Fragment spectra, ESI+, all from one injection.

{"id": 1, "collision_energy": 50, "prec_mz": 304.2997, "msms": [[58.0651, 3069, "C3H8N+"], [60.0556, 1511], [70.0651, 10000, "C4H8N+"], [91.0542, 8848, "C7H7+"], [112.0872, 710], [116.0705, 403], [175.1190, 1030], [212.2373, 1953, "C14H30N+"], [287.1356, 796], [304.2996, 3005, "precursor"]]}
[M]+ of C21H38N; a weak lead is Benzododecinium, CCCCCCCCCCCC[N+](C)(C)Cc1ccccc1 or something close to it. The call may need more than this one scan. Estimated probability 0.50. The spectrum may be mixed. Observed at 15.0 min.
Candidates for C21H38N [M]+, with the chance of each: Benzododecinium, CCCCCCCCCCCC[N+](C)(C)Cc1ccccc1 50% | something else 50%

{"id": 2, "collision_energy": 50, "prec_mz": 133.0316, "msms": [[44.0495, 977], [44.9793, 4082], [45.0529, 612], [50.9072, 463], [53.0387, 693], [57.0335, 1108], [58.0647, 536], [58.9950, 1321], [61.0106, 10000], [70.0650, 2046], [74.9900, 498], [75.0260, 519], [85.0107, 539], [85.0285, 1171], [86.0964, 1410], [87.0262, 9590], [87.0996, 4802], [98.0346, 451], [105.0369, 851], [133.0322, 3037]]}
Mass differences fit CH2O2 to 87.0262. Low-mass fragments fit 85.0285 C4H5O2+, 57.0335 C3H5O+, 53.0387 C4H5+. The spectrum may be mixed. Observed at 15.0 min.

{"id": 3, "collision_energy": 50, "prec_mz": 257.1496, "z": "1+", "msms": [[70.0650, 2722, "C4H8N+"], [74.0403, 482], [84.0809, 2328, "C5H10N+"], [98.0599, 5015, "C5H8NO+"], [98.0964, 10000, "C6H12N+"], [102.0706, 466], [126.0552, 1426, "C6H8NO2+"], [139.0881, 564], [223.1444, 1065]]}
Likely formula C12H20N2O4 ([M+H]+, ion C12H21N2O4+). Estimated probability 0.75. Observed at 15.0 min.
Candidates for C12H20N2O4 [M+H]+, with the chance of each: CCC(C)C(NC(=O)CN1CCCC1=O)C(=O)O 10% | CC(C)CC(NC(=O)C1CCCN1C=O)C(=O)O (in silico) 6% | CCC(C)C(NC(=O)C1CCCN1C=O)C(=O)O (in silico) 5% | CC(C)CC(NC(=O)CN1CCCC1=O)C(=O)O 3% | something else 76%

{"id": 4, "collision_energy": 50, "prec_mz": 115.0865, "msms": [[70.0650, 10000, "C4H8N+"], [115.0866, 1120, "precursor"]]}
Composition C5H11N2O+; not identified further. Estimated probability 1.00. Observed at 15.0 min.
Candidates, with the chance of each: Ornithine, NCCCC(N)C(=O)O as [M+H-H2O]+ 30% | prolinamide, NC(=O)C1CCCN1 as [M+H]+ 7% | 3-methylazetidine-2-carboxamide, CC1CNC1C(N)=O as [M+H]+ 4% | something else 59%

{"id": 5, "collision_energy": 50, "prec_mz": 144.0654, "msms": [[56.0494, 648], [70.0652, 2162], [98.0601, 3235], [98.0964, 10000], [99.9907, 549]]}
Likely formula C6H9NO3 ([M+H]+, ion C6H10NO3+). Some main peaks are unassigned, so the spectrum may be mixed. The spectrum may be mixed. Observed at 15.0 min.

{"id": 6, "collision_energy": 50, "prec_mz": 276.1552, "z": "1+", "msms": [[84.0445, 427, "C4H6NO+"], [84.0807, 10000, "C5H10N+"], [129.1022, 878, "C6H13N2O+"]]}
[M+H]+ of C11H21N3O5; a weak lead is lysylglutamic acid, NCCCCC(N)C(=O)NC(CCC(=O)O)C(=O)O or something close to it. Estimated probability 0.54. Observed at 15.0 min.
Candidates for C11H21N3O5 [M+H]+, with the chance of each: lysylglutamic acid, NCCCCC(N)C(=O)NC(CCC(=O)O)C(=O)O 54% | gamma-Glutamyllysine, NCCCCC(NC(=O)CCC(N)C(=O)O)C(=O)O 3% | something else 43%

{"id": 7, "collision_energy": 50, "prec_mz": 289.1617, "z": "1+", "msms": [[70.0649, 10000, "C4H8N+"], [112.0874, 1635, "C5H10N3+"], [134.8317, 916], [206.1678, 876], [215.1127, 1093, "C8H15N4O3+"], [289.1592, 988, "precursor"]]}
[M+H]+ of C10H20N6O4; a weak lead is Arg-Gly-Gly, NC(N)=NCCCC(N)C(=O)NCC(=O)NCC(=O)O or something close to it. Estimated probability 0.56. Observed at 15.0 min.
Candidates for C10H20N6O4 [M+H]+, with the chance of each: Arg-Gly-Gly, NC(N)=NCCCC(N)C(=O)NCC(=O)NCC(=O)O 56% | Gly-Arg-Gly, NCC(=O)NC(CCCN=C(N)N)C(=O)NCC(=O)O 3% | something else 41%

{"id": 8, "collision_energy": 50, "prec_mz": 262.1397, "msms": [[60.0556, 1793], [70.0650, 8340, "C4H8N+"], [84.0807, 10000, "C5H10N+"], [112.0869, 504, "C5H10N3+"], [115.0870, 468, "C5H11N2O+"], [116.0710, 448, "C5H10NO2+"], [129.1018, 489, "C6H13N2O+"], [175.1194, 782], [206.1579, 421], [245.1202, 414]]}
[M+H]+ of C10H19N3O5; a weak lead is Alpha-Aspartyl-lysine, NCCCCC(NC(=O)C(N)CC(=O)O)C(=O)O or something close to it. Class: Carboxylic acids and derivatives. Estimated probability 0.69. The spectrum may be mixed. Observed at 15.0 min.

{"id": 9, "collision_energy": 50, "prec_mz": 175.1189, "z": "1+", "msms": [[60.0557, 3916], [70.0651, 10000, "C4H8N+"], [72.0808, 2698, "C4H10N+"], [84.0807, 5513, "C5H10N+"], [112.0759, 3293], [116.0706, 1382, "C5H10NO2+ (*CCCC(N)C(=O)O)"], [175.1196, 1395, "precursor"]]}
Likely Arginine, NC(N)=NCCCC(N)C(=O)O (C6H14N4O2, [M+H]+). Class: Carboxylic acids and derivatives. Estimated probability 0.79. The spectrum may be mixed. Observed at 15.0 min.
Candidates for C6H14N4O2 [M+H]+, with the chance of each: Arginine, NC(N)=NCCCC(N)C(=O)O 79% | something else 21%

{"id": 10, "collision_energy": 50, "prec_mz": 120.0654, "msms": [[56.0494, 6066, "C3H6N+"], [57.0334, 455, "C3H5O+"], [74.0600, 6392, "C3H8NO+"], [77.0385, 506], [84.0443, 418, "C4H6NO+"], [91.0542, 992], [93.0699, 1888], [102.0548, 1214, "C4H8NO2+"], [103.0542, 10000]]}
Composition C4H10NO3+; not identified further. Estimated probability 1.00. Observed at 15.0 min.

{"id": 11, "collision_energy": 50, "prec_mz": 104.0705, "z": "1+", "msms": [[56.0494, 10000, "C3H6N+"], [57.0334, 691, "C3H5O+"], [58.0650, 1465, "C3H8N+"], [61.0106, 5327], [69.0337, 457, "C4H5O+"], [74.0601, 447, "C3H8NO+"], [86.0602, 413, "C4H8NO+"], [87.0443, 657, "C4H7O2+"], [104.0708, 1125, "precursor"]]}
Likely formula C4H9NO2 ([M+H]+, ion C4H10NO2+). Estimated probability 0.86. Observed at 15.0 min.
Candidates for C4H9NO2 [M+H]+, with the chance of each: (3-aminooxetan-3-yl)methanol, NC1(CO)COC1 11% | something else 89%

{"id": 12, "collision_energy": 50, "prec_mz": 388.2918, "z": "1+", "msms": [[84.0807, 10000, "C5H10N+"], [86.0966, 1076, "C5H12N+"], [129.1022, 4260, "C6H13N2O+"], [130.0862, 821, "C6H12NO2+"], [147.1129, 1129, "C6H15N2O2+"], [197.1647, 505, "C11H21N2O+"]]}
Likely formula C18H37N5O4 ([M+H]+, ion C18H38N5O4+). Estimated probability 0.99. Observed at 15.0 min.
Candidates for C18H37N5O4 [M+H]+, with the chance of each: lysylleucyllysine, CC(C)CC(NC(=O)C(N)CCCCN)C(=O)NC(CCCCN)C(=O)O 13% | leucyllysyllysine, CC(C)CC(N)C(=O)NC(CCCCN)C(=O)NC(CCCCN)C(=O)O 4% | lysylisoleucyllysine, CCC(C)C(NC(=O)C(N)CCCCN)C(=O)NC(CCCCN)C(=O)O 4% | something else 79%

{"id": 13, "collision_energy": 50, "prec_mz": 242.1862, "msms": [[69.0701, 2015, "C5H9+"], [72.0808, 1760, "C4H10N+"], [72.9656, 1494], [84.0806, 7124, "C5H10N+"], [85.0397, 2664, "C3H5N2O+"], [86.0965, 5210, "C5H12N+"], [112.0759, 2893, "C6H10NO+"], [113.1075, 2612, "C6H13N2+"], [129.1022, 1823, "C6H13N2O+"], [141.1024, 4060, "C7H13N2O+"], [151.0623, 2247], [196.0612, 5703], [197.1645, 2467, "C11H21N2O+"], [225.1597, 10000, "C12H21N2O2+"], [237.9304, 1423]]}
Likely formula C12H23N3O2 ([M+H]+, ion C12H24N3O2+). Estimated probability 0.72. Observed at 15.0 min.
Candidates for C12H23N3O2 [M+H]+, with the chance of each: 3-(4-aminobutyl)-6-(2-methylpropyl)piperazine-2,5-dione, CC(C)CC1NC(=O)C(CCCCN)NC1=O 34% | 3-(4-aminobutyl)-6-[(2S)-butan-2-yl]piperazine-2,5-dione, CCC(C)C1NC(=O)C(CCCCN)NC1=O (in silico) 12% | something else 54%

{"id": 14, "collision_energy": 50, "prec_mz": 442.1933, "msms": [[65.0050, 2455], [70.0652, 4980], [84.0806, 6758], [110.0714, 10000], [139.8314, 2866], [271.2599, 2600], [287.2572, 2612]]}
Low-mass fragments fit 110.0714 C5H8N3+, 84.0806 C5H10N+, 70.0652 C4H8N+. Tentative formulas, best first: C20H33N3O4PS+ (66% of fragment height). Observed at 15.0 min.

{"id": 15, "collision_energy": 50, "prec_mz": 90.0549, "msms": [[44.0494, 10000, "C2H6N+"], [90.0548, 418, "precursor"]]}
Tentatively Alanine, CC(N)C(=O)O (C3H7NO2, [M+H]+). Class: Carboxylic acids and derivatives. Estimated probability 0.51. Observed at 15.0 min.
Candidates for C3H7NO2 [M+H]+, with the chance of each: Alanine, CC(N)C(=O)O 51% | Sarcosine, CNCC(=O)O 13% | something else 36%

{"id": 16, "collision_energy": 50, "prec_mz": 158.1175, "msms": [[45.0454, 657], [56.0494, 1537, "C3H6N+"], [70.0653, 1790, "C4H8N+"], [98.0808, 687], [112.0764, 994, "C6H10NO+"], [112.0866, 691], [112.1119, 10000, "C7H14N+"], [158.1173, 3896, "precursor"]]}
Likely formula C8H15NO2 ([M+H]+, ion C8H16NO2+). Estimated probability 0.81. Observed at 15.0 min.
Candidates for C8H15NO2 [M+H]+, with the chance of each: 2-(ethenylamino)-4-methylpentanoic acid, C=CNC(CC(C)C)C(=O)O 18% | 2-methyl-4-(2-methylpropyl)-1,3-oxazolidin-5-one, CC(C)CC1NC(C)OC1=O 9% | 2-(pentylideneamino)propanoic acid, CCCCC=NC(C)C(=O)O 6% | C=CNC(C(=O)O)C(C)CC (in silico) 5% | something else 62%

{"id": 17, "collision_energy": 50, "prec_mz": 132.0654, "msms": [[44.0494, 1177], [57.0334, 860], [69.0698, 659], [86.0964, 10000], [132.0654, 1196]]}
Composition C5H10NO3+; not identified further. Some main peaks are unassigned, so the spectrum may be mixed. The spectrum may be mixed. Observed at 15.1 min.

{"id": 18, "collision_energy": 50, "prec_mz": 245.1859, "z": "1+", "msms": [[69.0699, 755, "C5H9+"], [70.0651, 1913, "C4H8N+"], [84.0807, 474, "C5H10N+"], [86.0964, 10000, "C5H12N+"]]}
[M+H]+ of C12H24N2O3; a weak lead is H-Leu-Ile-OH, CCC(C)C(NC(=O)C(N)CC(C)C)C(=O)O or something close to it. Estimated probability 0.57. Observed at 15.1 min.

{"id": 19, "collision_energy": 50, "prec_mz": 235.1188, "z": "1+", "msms": [[50.9646, 1027], [60.0444, 1548, "C2H6NO+"], [69.0944, 964], [70.0652, 4812, "C4H8N+ pyrrolinium (proline/pyrrolidine immonium)"], [82.0525, 2101], [84.0808, 4932, "C5H10N+"], [85.0843, 3750], [110.0712, 10000, "C5H8N3+ histidine immonium"], [130.1040, 1198], [162.1030, 1037, "C9H12N3+"], [235.1186, 7402, "precursor"]]}
Likely Cyclo(his-pro), O=C1C(Cc2cnc[nH]2)N=C(O)C2CCCN12 (C11H14N4O2, [M+H]+). Estimated probability 0.87. Observed at 15.1 min.
Candidates for C11H14N4O2 [M+H]+, with the chance of each: Cyclo(his-pro), O=C1C(Cc2cnc[nH]2)N=C(O)C2CCCN12 87% | something else 13%

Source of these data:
Sample origin: Escherichia coli
Acquired on: Thermo Orbitrap Exploris 240
Material: culture supernatant
Treatment: untreated growth control
Time: 0 h
Strain: clinical isolate
Data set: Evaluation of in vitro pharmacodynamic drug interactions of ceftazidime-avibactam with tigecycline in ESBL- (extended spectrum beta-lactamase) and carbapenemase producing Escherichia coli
